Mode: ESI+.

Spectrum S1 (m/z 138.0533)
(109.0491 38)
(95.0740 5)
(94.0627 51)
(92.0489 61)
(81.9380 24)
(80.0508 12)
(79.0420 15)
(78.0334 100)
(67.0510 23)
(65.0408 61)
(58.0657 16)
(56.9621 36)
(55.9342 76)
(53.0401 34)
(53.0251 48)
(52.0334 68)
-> The ion is C7H8NO2+. This scan alone may not settle the call. Some main peaks are unassigned, so the spectrum may be mixed. RT 0.3 min.

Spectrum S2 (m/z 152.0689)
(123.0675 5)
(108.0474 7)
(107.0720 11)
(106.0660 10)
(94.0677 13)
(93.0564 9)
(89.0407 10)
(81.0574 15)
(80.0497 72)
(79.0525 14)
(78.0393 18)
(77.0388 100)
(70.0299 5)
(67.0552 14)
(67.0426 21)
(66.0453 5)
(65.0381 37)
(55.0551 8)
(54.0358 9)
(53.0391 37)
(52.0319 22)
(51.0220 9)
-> Ion C8H10NO2+, likely [M+H]+ of C8H9NO2; structure open. RT 0.3 min.
Peak formulas, by exact mass: 51.0220: C4H3+ (loss of C4H7NO2); 53.0391: C4H5+ (loss of C4H5NO2); 55.0551: C4H7+ (loss of C4H3NO2); 65.0381: C5H5+ (loss of C3H5NO2); 67.0552: C5H7+ (loss of C3H3NO2); 70.0299: C3H4NO+ (loss of C5H6O); 77.0388: C6H5+ (loss of C2H5NO2); 79.0525: C6H7+ (loss of C2H3NO2); 80.0497: C5H6N+ (loss of C3H4O2); 106.0660: C7H8N+ (loss of CH2O2)

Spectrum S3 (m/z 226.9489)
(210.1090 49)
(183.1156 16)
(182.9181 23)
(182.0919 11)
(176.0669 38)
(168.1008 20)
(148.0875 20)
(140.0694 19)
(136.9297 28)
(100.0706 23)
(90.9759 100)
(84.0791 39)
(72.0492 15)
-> Likely salt cluster ion: C3HO4F3Na3+. This scan alone may not settle the call. RT 0.3 min.

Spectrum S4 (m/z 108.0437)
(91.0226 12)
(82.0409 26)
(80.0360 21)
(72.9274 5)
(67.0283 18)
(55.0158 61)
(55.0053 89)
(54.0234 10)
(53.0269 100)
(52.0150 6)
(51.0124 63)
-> Best ion formula, uncertain: C6H6NO+. This scan alone may not settle the call. RT 0.4 min.

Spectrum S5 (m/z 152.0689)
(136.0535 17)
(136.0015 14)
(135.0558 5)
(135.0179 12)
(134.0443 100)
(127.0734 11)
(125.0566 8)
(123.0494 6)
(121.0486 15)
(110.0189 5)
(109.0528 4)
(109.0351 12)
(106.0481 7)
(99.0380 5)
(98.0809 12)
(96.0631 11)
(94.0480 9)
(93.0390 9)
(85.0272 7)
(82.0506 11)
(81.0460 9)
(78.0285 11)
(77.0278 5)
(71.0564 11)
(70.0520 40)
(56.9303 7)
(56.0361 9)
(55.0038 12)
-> Best ion formula, uncertain: C8H10NO2+. This scan alone may not settle the call. Some main peaks are unassigned, so the spectrum may be mixed. RT 0.4 min.

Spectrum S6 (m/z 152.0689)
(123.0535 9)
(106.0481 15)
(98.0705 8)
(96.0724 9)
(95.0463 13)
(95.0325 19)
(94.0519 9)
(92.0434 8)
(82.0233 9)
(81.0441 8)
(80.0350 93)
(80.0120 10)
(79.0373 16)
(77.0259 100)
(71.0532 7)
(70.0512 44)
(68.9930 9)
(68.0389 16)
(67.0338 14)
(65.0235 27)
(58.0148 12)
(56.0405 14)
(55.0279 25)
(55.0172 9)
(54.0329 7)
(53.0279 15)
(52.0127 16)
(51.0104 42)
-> Best ion formula, uncertain: C8H10NO2+. This scan alone may not settle the call. Some main peaks are unassigned, so the spectrum may be mixed. RT 0.4 min.

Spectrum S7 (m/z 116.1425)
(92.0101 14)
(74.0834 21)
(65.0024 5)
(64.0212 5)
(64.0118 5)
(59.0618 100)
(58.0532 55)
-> Best ion formula, uncertain: C7H18N+. This scan alone may not settle the call. Some main peaks are unassigned, so the spectrum may be mixed. RT 0.4 min.

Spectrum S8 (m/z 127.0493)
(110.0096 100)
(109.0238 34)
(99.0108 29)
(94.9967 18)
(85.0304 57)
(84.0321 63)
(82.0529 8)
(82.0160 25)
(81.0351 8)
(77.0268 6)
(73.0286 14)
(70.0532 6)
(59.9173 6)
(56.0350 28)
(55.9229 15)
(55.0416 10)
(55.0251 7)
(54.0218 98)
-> Best ion formula, uncertain: C5H7N2O2+. This scan alone may not settle the call. RT 0.4 min.

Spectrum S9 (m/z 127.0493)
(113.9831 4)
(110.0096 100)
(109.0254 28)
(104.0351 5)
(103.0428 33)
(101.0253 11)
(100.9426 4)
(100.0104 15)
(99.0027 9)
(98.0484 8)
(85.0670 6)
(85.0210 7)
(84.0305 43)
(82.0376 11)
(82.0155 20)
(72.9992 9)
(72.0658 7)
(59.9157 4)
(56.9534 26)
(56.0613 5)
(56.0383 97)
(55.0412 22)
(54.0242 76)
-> The ion is C5H7N2O2+. This scan alone may not settle the call. RT 0.5 min.

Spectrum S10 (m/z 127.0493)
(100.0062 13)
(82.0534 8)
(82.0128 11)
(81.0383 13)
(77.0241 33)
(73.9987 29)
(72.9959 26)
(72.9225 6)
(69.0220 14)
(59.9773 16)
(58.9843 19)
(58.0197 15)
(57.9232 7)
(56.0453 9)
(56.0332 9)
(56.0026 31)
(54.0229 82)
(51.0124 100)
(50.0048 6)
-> The ion is C5H7N2O2+. This scan alone may not settle the call. Some main peaks are unassigned, so the spectrum may be mixed. RT 0.5 min.

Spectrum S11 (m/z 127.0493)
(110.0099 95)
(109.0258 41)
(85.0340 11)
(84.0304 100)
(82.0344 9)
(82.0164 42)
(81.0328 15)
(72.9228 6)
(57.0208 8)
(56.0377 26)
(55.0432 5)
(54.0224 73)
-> Ion C5H7N2O2+, likely [M+H]+ of C5H6N2O2; structure open. This scan alone may not settle the call. RT 0.5 min.

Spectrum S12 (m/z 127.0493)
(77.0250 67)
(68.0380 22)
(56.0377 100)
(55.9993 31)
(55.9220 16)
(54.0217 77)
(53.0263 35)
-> Best ion formula, uncertain: C5H7N2O2+. RT 0.5 min.
Structure candidates for C5H6N2O2 [M+H]+, most likely first: 6-methoxy-1-oxidopyridazin-1-ium, COc1cccn[n+]1[O-]: 0.11; 4,5-dihydropyrimidine-2-carboxylic acid, O=C(O)C1=NCCC=N1: 0.04; none of these: 0.85

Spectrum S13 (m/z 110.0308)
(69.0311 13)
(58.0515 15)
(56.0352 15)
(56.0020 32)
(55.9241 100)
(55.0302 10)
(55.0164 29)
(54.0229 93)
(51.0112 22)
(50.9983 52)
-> No annotation. RT 0.5 min.

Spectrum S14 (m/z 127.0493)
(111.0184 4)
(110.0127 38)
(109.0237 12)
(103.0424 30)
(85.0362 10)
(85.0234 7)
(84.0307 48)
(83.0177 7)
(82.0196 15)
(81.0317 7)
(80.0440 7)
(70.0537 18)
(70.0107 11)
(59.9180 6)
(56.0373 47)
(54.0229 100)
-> The ion is C5H7N2O2+. This scan alone may not settle the call. Some main peaks are unassigned, so the spectrum may be mixed. RT 0.5 min.

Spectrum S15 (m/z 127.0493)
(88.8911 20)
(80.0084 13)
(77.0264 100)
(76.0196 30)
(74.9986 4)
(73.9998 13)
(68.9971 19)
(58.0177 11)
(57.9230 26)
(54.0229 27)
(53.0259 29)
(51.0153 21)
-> Best ion formula, uncertain: C5H7N2O2+. This scan alone may not settle the call. RT 0.5 min.

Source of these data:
Organism: Antarctic bacteria
Acquired on: Agilent QTOF
Preparation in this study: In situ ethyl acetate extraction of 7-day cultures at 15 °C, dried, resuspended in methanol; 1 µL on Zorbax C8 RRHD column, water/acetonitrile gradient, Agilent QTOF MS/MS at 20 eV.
Medium: GYA
Treatment: untreated control
Study: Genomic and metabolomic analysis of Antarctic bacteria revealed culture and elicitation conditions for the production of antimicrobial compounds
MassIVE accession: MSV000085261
